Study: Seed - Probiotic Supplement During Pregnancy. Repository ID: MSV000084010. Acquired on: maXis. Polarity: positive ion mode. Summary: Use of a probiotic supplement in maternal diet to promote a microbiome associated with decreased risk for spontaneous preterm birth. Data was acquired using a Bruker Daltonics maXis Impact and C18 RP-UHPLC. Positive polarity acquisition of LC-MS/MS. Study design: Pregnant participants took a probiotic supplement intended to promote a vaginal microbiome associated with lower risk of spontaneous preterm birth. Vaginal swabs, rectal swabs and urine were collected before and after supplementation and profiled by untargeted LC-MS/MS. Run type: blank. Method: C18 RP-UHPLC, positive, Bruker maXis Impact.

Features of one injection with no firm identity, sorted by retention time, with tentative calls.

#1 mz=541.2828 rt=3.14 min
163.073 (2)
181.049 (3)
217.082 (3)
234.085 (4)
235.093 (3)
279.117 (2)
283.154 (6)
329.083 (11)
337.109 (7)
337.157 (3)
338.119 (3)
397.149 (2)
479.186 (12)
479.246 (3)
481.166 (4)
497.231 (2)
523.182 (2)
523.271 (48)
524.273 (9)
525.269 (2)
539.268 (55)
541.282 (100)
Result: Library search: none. Tentative formulas, best first: C32H37N4O4+ (82% of fragment height). Losses from the precursor: H2O to 523.271.

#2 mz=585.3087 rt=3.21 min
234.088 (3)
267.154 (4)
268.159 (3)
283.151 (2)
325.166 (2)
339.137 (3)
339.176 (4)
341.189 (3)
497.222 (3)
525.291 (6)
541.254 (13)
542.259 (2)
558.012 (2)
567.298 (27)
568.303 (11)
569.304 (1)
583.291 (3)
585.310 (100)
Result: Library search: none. No confident formula. Losses from the precursor: H2O to 567.298, C2H4O2 to 525.291.

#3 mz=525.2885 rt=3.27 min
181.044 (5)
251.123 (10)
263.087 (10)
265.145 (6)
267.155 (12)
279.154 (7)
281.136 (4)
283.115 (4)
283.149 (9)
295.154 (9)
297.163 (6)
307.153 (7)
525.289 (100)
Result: The ion is C22H46NaO12+. Another ion of the same compound would help confirm this.

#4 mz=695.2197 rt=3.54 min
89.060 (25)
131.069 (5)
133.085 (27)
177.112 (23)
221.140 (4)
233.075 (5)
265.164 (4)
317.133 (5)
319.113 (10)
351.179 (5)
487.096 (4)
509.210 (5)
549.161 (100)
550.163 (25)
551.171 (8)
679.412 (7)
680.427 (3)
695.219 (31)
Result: Ion formula probably C30H40NaO17+. Estimated probability 0.51.
Peaks:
695.219 C30H40NaO17+ precursor
265.164 C12H25O6+
177.112 C8H17O4+
133.085 C6H13O3+
131.069 C6H11O3+
89.060 C4H9O2+

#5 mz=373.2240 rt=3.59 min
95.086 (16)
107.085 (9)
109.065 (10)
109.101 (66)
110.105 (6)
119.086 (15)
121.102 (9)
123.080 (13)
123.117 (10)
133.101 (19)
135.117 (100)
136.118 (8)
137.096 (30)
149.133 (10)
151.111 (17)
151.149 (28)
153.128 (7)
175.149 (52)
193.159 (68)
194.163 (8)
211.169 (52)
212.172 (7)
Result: C19H33O7+; most likely C19H32O7 as [M+H]+. No structure assigned. Class: Fatty Acyls. Estimated probability 0.98.
Peaks:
211.169 C13H23O2+
193.159 C13H21O+
175.149 C13H19+
153.128 C10H17O+
151.149 C11H19+
151.111 C10H15O+
149.133 C11H17+
137.096 C9H13O+
135.117 C10H15+
133.101 C10H13+
123.117 C9H15+
123.080 C8H11O+
121.102 C9H13+
119.086 C9H11+
109.101 C8H13+
109.065 C7H9O+
107.085 C8H11+
95.086 C7H11+
Chance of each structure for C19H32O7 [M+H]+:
CC1=CC(=O)CC(C)(C)C1CCC(C)OC1OC(CO)C(O)C(O)C1O, p=12%
not listed, p=88%

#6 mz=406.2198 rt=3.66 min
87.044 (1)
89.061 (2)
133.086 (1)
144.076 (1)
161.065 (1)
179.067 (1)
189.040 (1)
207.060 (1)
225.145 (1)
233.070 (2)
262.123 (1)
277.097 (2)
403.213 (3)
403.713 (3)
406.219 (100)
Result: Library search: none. No confident formula. By mass alone: 89.061 C4H9O2+, 87.044 C4H7O2+.

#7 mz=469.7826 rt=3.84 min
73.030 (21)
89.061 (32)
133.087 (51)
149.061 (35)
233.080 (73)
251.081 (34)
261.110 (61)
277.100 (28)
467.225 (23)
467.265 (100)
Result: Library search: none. No confident formula. By mass alone: 89.061 C4H9O2+, 73.030 C3H5O2+.

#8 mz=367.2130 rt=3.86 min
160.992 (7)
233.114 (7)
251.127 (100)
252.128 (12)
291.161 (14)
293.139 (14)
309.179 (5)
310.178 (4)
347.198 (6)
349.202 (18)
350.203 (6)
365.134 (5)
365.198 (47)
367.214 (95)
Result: Ion formula probably C20H31O6+. Estimated probability 0.64.
Peaks:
367.214 C20H31O6+ precursor
349.202 C20H29O5+ loss of H2O
293.139 C16H21O5+ loss of C4H10O
291.161 C17H23O4+ loss of C3H8O2
251.127 C14H19O4+

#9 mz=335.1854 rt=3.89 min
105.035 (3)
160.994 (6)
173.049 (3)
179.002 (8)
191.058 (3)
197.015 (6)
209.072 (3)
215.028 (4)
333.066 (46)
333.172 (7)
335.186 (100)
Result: Ion formula probably C17H28NaO5+. Another ion of the same compound would help confirm this.

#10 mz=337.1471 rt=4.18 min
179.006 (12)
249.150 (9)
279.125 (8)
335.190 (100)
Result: Ion formula probably C16H26NaO4S+. Another ion of the same compound would help confirm this.

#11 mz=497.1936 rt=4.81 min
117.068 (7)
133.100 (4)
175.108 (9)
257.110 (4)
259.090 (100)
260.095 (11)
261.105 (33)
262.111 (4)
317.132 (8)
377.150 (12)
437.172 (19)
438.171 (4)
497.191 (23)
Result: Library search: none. Tentative formulas, best first: C26H29N2O8+ (97% of fragment height). Losses from the precursor: C2H4O2 to 437.172.

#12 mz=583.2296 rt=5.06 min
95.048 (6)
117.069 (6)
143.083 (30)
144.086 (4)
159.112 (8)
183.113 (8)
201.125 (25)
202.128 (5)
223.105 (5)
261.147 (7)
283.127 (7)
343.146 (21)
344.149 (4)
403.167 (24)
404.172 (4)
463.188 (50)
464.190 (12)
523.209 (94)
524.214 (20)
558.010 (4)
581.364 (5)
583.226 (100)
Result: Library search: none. Tentative formulas, best first: C30H35N2O10+ (88% of fragment height). Losses from the precursor: C2H4O2 to 523.209, C6H12O6 to 403.167.

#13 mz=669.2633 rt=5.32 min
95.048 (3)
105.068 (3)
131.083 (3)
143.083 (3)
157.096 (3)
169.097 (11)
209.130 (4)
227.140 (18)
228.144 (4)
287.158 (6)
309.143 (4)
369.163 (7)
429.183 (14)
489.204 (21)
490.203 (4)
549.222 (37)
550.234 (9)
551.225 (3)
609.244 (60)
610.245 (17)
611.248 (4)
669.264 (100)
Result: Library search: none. No confident formula. Losses from the precursor: C2H4O2 to 609.244, C6H12O6 to 489.204.

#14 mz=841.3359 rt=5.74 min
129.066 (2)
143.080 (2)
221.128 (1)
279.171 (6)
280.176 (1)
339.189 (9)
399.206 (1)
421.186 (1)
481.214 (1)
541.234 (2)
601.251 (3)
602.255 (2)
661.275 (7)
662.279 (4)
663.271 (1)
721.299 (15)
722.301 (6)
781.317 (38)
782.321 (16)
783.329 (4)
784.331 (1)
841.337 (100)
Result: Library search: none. No confident formula. Losses from the precursor: C2H4O2 to 781.317, C6H12O6 to 661.275.

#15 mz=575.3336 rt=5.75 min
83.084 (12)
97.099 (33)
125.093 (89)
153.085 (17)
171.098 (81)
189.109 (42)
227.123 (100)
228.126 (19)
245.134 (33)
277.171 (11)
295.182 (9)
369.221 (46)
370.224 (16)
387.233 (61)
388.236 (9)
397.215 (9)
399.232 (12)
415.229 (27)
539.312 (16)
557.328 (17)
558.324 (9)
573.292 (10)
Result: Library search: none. No confident formula. Losses from the precursor: 2 H2O to 539.312. By mass alone: 83.084 C6H11+.

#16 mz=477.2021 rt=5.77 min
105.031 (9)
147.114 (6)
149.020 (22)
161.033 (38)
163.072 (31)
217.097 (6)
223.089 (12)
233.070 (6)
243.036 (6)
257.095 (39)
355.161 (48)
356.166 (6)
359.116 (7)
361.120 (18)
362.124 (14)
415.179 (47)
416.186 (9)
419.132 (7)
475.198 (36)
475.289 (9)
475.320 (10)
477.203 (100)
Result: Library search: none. Tentative formulas, best first: C27H29N2O6+ (82% of fragment height).

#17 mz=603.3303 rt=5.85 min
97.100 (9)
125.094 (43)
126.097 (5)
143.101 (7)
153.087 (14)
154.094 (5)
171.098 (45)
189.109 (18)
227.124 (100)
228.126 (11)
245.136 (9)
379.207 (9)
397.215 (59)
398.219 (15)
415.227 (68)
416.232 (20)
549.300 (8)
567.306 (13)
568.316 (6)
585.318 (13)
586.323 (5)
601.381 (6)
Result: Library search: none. No confident formula. Losses from the precursor: H2O to 585.318, 2 H2O to 567.306. By mass alone: 97.100 C7H13+.

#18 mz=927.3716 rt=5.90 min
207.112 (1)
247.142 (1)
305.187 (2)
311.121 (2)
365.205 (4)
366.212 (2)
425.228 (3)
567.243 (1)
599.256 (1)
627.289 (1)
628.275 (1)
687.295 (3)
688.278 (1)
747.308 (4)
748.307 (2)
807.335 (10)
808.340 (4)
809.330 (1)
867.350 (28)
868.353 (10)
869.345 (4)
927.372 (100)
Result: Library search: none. No confident formula. Losses from the precursor: C2H4O2 to 867.350, C6H12O6 to 747.308.

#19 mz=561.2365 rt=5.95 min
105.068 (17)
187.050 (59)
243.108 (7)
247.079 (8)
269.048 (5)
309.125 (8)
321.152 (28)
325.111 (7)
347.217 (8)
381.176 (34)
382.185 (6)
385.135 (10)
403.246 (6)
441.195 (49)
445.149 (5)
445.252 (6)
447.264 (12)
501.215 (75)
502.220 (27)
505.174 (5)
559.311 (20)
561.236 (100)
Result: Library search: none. No confident formula. Losses from the precursor: C2H4O2 to 501.215, C6H12O6 to 381.176.

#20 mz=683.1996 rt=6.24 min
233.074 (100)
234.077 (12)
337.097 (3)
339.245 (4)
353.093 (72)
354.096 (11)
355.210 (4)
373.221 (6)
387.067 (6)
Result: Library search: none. Tentative formulas, best first: C38H32N2NaO9+ (98% of fragment height).

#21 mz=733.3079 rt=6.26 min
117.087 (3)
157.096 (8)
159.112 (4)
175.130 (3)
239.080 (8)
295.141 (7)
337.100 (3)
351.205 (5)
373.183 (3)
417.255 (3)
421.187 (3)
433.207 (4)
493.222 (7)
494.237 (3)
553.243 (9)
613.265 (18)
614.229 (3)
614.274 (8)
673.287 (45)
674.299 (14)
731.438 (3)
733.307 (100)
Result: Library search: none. No confident formula. Losses from the precursor: C2H4O2 to 673.287, C6H12O6 to 553.243.

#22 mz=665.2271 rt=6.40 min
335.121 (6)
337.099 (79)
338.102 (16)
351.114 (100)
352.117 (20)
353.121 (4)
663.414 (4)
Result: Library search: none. Tentative formulas, best first: C28H41O18+ (85% of fragment height); C35H37O13+ (85% of fragment height).
